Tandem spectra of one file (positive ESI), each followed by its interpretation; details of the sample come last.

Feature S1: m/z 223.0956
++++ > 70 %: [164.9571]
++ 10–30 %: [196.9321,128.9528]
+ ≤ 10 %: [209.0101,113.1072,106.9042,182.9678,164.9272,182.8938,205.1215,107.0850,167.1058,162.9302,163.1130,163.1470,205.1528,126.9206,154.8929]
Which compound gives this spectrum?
Ion formula probably C12H15O4+. Another ion of the same compound would help confirm this. Much of the strong signal is not assigned to this ion. It comes off at 128 s.

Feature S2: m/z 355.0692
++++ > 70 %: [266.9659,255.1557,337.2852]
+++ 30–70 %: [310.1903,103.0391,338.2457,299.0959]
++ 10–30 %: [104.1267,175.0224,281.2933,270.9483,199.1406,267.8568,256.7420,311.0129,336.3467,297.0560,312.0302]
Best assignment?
Likely siloxane background ion. A better scan would help confirm this. Confidence 0.93. It comes off at 155 s.

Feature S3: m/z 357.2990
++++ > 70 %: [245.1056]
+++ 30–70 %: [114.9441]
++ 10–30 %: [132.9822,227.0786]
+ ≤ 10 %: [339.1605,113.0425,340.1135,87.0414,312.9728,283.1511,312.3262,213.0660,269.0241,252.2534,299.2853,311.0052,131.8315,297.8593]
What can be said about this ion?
The ion is C21H41O4+. A better scan would help confirm this. Much of the strong signal is not assigned to this ion. It comes off at 143 s.

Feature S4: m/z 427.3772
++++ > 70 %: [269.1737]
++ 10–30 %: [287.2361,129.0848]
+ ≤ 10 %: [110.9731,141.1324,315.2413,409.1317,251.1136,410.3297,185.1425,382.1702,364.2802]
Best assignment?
The ion is C26H51O4+. A better scan would help confirm this. Much of the strong signal is not assigned to this ion. It comes off at 163 s.

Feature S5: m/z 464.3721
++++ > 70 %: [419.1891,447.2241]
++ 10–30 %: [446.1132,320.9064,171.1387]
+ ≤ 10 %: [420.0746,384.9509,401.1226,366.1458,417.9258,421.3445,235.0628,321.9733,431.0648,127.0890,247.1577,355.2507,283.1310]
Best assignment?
Ion formula probably C28H50NO4+. A better scan would help confirm this. Much of the strong signal is not assigned to this ion. It comes off at 156 s.

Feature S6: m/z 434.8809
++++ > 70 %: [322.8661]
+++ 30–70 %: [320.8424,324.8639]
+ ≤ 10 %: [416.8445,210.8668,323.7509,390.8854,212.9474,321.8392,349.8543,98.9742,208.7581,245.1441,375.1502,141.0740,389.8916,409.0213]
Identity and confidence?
Likely inorganic or metal-containing ion. Confidence 0.65. It comes off at 122 s.

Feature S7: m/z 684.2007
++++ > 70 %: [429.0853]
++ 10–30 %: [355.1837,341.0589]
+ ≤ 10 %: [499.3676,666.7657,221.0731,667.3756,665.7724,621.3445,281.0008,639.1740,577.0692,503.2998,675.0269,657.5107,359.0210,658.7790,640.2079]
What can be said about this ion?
Likely siloxane background ion. Confidence 0.95. It comes off at 116 s.

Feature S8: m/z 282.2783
++++ > 70 %: [282.2784 [C18H36NO+ precursor]]
+++ 30–70 %: [247.2413 [C18H31+ loss of H2O + NH3],265.2519 [C18H33O+ loss of NH3]]
++ 10–30 %: [97.1010 [C7H13+],135.1165 [C10H15+],149.1321 [C11H17+],114.0911 [C6H12NO+],111.1166 [C8H15+]]
+ ≤ 10 %: [128.1066 [C7H14NO+],95.0854 [C7H11+],109.1009 [C8H13+],121.1009 [C9H13+],163.1476,100.0755 [C5H10NO+],142.1222 [C8H16NO+],111.0802 [C7H11O+],123.1165 [C9H15+],156.1379 [C9H18NO+]]
Annotation?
Tentatively the lipid FA 18:1 amide (C18H35NO, [M+H]+). Confidence 0.50. It comes off at 130 s.

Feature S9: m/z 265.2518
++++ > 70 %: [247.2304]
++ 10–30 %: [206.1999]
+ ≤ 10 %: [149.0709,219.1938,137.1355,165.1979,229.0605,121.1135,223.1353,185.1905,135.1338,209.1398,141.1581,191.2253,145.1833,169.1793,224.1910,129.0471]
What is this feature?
The ion is C18H33O+. A better scan would help confirm this. Much of the strong signal is not assigned to this ion. It comes off at 120 s.

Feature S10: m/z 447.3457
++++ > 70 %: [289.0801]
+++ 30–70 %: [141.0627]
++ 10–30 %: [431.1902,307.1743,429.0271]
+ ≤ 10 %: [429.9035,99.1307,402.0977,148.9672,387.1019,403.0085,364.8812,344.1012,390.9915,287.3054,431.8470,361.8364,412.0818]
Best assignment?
Ion formula probably C28H47O4+. A better scan would help confirm this. Much of the strong signal is not assigned to this ion. It comes off at 140 s.

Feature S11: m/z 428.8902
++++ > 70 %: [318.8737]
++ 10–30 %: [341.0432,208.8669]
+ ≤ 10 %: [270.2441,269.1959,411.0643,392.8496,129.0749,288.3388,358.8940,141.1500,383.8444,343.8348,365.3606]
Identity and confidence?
Likely inorganic or metal-containing ion. Confidence 0.80. It comes off at 146 s.

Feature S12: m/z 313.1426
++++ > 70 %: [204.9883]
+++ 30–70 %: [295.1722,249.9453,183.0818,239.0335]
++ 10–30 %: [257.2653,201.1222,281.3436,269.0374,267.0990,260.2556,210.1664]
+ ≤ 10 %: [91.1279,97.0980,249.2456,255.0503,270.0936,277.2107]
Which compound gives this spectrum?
Ion formula probably C19H21O4+. A better scan would help confirm this. Much of the strong signal is not assigned to this ion. It comes off at 118 s.

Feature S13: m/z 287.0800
++++ > 70 %: [177.0669 [C7H14O3P+],287.0797 [C9H21O6P2+ precursor]]
+ ≤ 10 %: [97.0047,224.9655,111.0206,124.9995,160.9755,166.9152,99.0800,222.9684]
What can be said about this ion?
Ion formula probably C9H21O6P2+. Confidence 0.67. It comes off at 159 s.
Chance of each structure for C9H20O6P2 [M+H]+: CCC1(COP(C)(=O)OC)COP(C)(=O)OC1 (0.29) | none of these (0.71)

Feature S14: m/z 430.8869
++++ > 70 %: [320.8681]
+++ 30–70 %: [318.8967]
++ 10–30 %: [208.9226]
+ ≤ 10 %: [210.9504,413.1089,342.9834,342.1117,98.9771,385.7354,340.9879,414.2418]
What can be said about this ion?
Likely inorganic or metal-containing ion. Confidence 0.65. It comes off at 136 s.

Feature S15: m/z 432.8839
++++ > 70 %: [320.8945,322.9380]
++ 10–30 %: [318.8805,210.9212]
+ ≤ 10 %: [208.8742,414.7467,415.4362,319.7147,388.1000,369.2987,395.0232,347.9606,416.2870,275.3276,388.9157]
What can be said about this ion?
Likely inorganic or metal-containing ion. Confidence 0.80. It comes off at 138 s.

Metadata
Source: Mus musculus
Mass spectrometer: LTQ Orbitrap Velos
Study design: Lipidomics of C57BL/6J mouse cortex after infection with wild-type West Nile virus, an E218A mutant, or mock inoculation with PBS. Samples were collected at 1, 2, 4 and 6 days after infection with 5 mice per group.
Time: 6 days
Strain: C57BL/6J
Material: brain cortex
Treatment: mock (PBS)
Extract: MPLEx chloroform/methanol, lipid phase
Method: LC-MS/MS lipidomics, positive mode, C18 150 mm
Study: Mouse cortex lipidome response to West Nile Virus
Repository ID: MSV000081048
